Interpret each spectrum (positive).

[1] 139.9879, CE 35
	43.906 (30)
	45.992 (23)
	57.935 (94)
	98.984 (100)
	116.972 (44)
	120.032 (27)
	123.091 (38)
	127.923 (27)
Reads as inorganic or metal-containing ion. The spectrum may be mixed. RT = 487 s

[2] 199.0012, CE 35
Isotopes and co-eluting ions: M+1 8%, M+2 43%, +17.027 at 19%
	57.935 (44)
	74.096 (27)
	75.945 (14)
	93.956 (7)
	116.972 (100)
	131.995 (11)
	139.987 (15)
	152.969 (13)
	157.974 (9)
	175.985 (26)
Reads as inorganic or metal-containing ion. RT = 487 s

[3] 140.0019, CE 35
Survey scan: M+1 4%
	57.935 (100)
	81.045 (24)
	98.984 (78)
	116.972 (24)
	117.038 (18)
Reads as inorganic or metal-containing ion. RT = 487 s

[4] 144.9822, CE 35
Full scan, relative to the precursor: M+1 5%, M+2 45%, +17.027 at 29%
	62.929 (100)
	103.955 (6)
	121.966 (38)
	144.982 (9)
Reads as inorganic or metal-containing ion. RT = 488 s

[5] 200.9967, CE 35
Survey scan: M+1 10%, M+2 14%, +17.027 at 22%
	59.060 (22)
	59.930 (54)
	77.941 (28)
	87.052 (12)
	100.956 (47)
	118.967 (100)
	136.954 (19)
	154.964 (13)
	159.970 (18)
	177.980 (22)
Reads as inorganic or metal-containing ion. RT = 488 s

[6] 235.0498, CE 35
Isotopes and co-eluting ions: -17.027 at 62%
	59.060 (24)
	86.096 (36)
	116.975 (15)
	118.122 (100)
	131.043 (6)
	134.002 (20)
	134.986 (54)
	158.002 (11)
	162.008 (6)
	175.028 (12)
Neutral losses: C2H4O2 to 175.028. Low-mass fragments fit 59.060 C2H7N2+. RT = 488 s

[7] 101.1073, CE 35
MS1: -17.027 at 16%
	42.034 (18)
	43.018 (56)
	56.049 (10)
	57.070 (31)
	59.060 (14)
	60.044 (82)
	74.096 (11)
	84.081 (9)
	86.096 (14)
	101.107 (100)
C5H13N2+; most likely C5H12N2 as [M+H]+. No structure assigned. RT = 489 s

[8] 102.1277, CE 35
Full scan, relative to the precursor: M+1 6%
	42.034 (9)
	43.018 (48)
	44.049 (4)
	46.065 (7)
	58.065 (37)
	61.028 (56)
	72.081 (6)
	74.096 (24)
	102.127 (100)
Ion formula C6H16N+; adduct and structure open. RT = 489 s

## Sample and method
Organism or sample type: Homo sapiens
Instrument: Thermo Orbitrap Fusion Lumos Tribrid
Run details: health: leukemia, short-term responder to CD19 CAR T therapy; treatment: rapamycin (mTOR inhibitor); method: HILIC positive mode; material: CAR-T cells; outcome: Short term responders
Dataset: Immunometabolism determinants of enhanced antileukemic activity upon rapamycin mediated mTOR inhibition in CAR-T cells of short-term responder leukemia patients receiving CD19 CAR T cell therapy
